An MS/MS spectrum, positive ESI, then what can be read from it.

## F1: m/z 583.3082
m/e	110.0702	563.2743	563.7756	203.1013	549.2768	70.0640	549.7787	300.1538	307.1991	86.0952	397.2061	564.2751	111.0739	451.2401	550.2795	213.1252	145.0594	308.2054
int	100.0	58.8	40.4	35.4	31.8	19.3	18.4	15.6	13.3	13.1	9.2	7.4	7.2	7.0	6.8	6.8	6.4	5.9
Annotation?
Low-mass fragments fit 145.0594 C5H9N2O3+, 110.0702 C5H8N3+, 86.0952 C5H12N+, 70.0640 C4H8N+. Commonly read as 110.0702 (histidine immonium), 70.0640 (proline immonium), though other structures fit. Formula: undetermined. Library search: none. Retention 3.4 min.

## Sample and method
Sample origin: Homo sapiens
Instrument: maXis
Study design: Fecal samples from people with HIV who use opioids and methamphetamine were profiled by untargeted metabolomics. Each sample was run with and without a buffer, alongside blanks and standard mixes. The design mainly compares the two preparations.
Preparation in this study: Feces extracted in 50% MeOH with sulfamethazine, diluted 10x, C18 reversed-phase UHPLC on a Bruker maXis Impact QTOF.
Material: feces
Clinical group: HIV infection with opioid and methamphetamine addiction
Treatment: no buffer
Method: C18 RP-UHPLC, Bruker maXis Impact
Extract: 50% methanol
Data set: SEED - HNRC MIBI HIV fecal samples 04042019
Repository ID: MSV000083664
